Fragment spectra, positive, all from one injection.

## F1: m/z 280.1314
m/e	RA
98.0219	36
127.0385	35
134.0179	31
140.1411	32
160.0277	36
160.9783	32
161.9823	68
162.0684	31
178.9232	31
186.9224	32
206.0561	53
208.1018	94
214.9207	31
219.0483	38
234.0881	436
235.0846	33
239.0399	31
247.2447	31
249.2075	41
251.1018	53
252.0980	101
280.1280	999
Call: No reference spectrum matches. Formula candidates: C11H23NO5P+ 0.21; C13H18N3O4+ 0.17. Losses from the precursor: C2H4 to 252.0980, C2H6O to 234.0881. Eluted at 5.4 min.

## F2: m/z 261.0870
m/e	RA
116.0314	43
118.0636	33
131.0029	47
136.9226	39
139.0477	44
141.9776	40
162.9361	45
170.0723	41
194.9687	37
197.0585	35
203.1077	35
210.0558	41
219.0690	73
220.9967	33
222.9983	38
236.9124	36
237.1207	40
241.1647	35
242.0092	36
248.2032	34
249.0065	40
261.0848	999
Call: Tentative composition C11H14N2NaO4+. This ion alone may not settle the call. Eluted at 5.6 min.

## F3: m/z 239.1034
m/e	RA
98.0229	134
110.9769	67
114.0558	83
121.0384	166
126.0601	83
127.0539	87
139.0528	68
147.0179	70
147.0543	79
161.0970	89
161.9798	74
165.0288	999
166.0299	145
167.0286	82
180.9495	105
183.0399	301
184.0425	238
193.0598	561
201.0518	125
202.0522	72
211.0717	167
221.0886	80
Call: Tentative composition C11H15N2O4+. Eluted at 5.6 min.
Candidates for C11H14N2O4 [M+H]+, with the chance of each: diethyl 6-methylpyridazine-3,4-dicarboxylate, CCOC(=O)c1cc(C)nnc1C(=O)OCC, p=0.11; diethyl 5-aminopyridine-3,4-dicarboxylate, CCOC(=O)c1cncc(N)c1C(=O)OCC, p=0.06; diethyl 4-aminopyridine-3,5-dicarboxylate, CCOC(=O)c1cncc(C(=O)OCC)c1N, p=0.04; other, p=0.79
Peak formulas, by exact mass: 98.0229 C4H4NO2+; 114.0558 C5H8NO2+; 121.0384 C6H5N2O+; 127.0539 C10H7+; 147.0543 C8H7N2O+ (loss of C3H8O3); 165.0288 C7H5N2O3+ (loss of C4H10O); 183.0399 C7H7N2O4+ (loss of C4H8); 193.0598 C9H9N2O3+ (loss of C2H6O); 211.0717 C9H11N2O4+ (loss of C2H4)

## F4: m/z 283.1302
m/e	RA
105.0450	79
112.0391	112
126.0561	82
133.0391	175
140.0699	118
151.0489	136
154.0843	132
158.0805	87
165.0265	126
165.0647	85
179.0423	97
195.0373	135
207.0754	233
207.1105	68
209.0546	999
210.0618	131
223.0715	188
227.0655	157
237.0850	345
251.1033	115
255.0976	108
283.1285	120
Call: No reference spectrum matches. Formula candidates: C13H19N2O5+ 0.35. Losses from the precursor: CH4O to 251.1033, C2H6O to 237.0850, C4H8 to 227.0655, C5H7NO3 to 154.0843. Eluted at 6.3 min.

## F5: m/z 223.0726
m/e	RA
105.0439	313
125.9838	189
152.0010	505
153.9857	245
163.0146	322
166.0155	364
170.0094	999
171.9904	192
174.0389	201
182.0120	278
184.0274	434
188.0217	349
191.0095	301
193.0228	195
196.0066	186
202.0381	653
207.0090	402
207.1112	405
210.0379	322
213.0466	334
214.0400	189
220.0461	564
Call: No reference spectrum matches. Formula candidates: C10H11N2O4+ 0.46. Eluted at 6.4 min.

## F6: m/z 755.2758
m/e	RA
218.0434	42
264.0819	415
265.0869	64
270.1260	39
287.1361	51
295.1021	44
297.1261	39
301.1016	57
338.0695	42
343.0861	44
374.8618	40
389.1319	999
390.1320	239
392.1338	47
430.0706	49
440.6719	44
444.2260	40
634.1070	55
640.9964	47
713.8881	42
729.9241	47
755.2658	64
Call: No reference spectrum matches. Formula candidates: C35H47O18+ 0.22. Eluted at 6.8 min.

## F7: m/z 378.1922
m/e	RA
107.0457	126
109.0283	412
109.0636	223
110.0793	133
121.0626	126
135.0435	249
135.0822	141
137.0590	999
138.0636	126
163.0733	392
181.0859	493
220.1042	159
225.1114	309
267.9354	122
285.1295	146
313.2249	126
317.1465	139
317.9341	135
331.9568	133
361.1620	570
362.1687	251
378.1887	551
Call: Tentative composition C20H28NO6+. Eluted at 7.3 min.
Candidates for C20H24O6 [M+NH4]+, with the chance of each: Dibenzo-18-crown-6, c1ccc2c(c1)OCCOCCOc1ccccc1OCCOCCO2, p=0.23; other, p=0.77
Peak formulas, by exact mass: 109.0283 C6H5O2+; 109.0636 C7H9O+; 121.0626 C8H9O+; 135.0435 C8H7O2+; 137.0590 C8H9O2+; 163.0733 C10H11O2+; 181.0859 C10H13O3+; 225.1114 C12H17O4+; 285.1295 C14H21O6+ (loss of C6H7N); 361.1620 C20H25O6+ (loss of NH3); 378.1887 C20H28NO6+ precursor

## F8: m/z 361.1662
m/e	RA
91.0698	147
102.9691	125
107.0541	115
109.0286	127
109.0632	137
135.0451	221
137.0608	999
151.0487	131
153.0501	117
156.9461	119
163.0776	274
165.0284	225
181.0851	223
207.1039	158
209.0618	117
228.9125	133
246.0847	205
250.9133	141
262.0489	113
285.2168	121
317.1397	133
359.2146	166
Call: Ion formula C20H25O6+; adduct and structure open. Some main peaks are unassigned, so the spectrum may be mixed. Eluted at 7.3 min.

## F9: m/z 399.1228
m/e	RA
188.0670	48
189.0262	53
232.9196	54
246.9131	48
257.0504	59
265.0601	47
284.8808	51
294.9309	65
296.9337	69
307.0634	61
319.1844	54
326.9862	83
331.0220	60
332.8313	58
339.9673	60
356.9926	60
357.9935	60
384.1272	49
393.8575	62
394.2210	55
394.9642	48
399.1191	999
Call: Tentative composition C20H24KO6+. This ion alone may not settle the call. Eluted at 7.3 min.

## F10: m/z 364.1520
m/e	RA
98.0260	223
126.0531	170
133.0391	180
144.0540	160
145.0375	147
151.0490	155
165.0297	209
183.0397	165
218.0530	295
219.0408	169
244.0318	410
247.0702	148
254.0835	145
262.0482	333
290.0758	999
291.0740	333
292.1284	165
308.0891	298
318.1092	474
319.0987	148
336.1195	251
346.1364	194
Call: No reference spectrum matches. No formula scored well. Losses from the precursor: H2O to 346.1364, C2H4 to 336.1195, C2H6O to 318.1092, C4H8 to 308.0891. Eluted at 7.3 min.

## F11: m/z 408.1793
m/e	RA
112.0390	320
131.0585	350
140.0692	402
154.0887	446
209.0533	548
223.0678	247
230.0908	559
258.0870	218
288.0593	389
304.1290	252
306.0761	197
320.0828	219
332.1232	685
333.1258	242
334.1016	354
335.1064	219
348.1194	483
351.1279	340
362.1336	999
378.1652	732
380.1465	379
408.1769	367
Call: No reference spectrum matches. No formula scored well. Losses from the precursor: C2H4 to 380.1465, CH2O to 378.1652, C2H6O to 362.1336. Eluted at 7.6 min.

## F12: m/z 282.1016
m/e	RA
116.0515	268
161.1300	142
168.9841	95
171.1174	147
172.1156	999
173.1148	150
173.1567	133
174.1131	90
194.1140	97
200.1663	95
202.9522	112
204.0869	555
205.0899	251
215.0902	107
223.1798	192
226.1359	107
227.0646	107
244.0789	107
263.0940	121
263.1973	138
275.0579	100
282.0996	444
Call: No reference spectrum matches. Formula candidates: C10H20NO6S+ 0.14. Eluted at 8.9 min.

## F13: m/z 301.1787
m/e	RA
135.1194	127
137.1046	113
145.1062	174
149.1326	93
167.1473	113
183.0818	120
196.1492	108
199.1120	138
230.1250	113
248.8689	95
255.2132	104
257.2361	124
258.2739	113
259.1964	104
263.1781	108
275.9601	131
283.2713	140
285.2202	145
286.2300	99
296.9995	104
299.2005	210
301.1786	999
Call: Tentative composition C17H26NaO3+. This ion alone may not settle the call. Some main peaks are unassigned, so the spectrum may be mixed. Eluted at 10.6 min.

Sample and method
Source given for the study: mixed oral bacterial isolates
Instrument: maXis
Material: biofilm extract
Data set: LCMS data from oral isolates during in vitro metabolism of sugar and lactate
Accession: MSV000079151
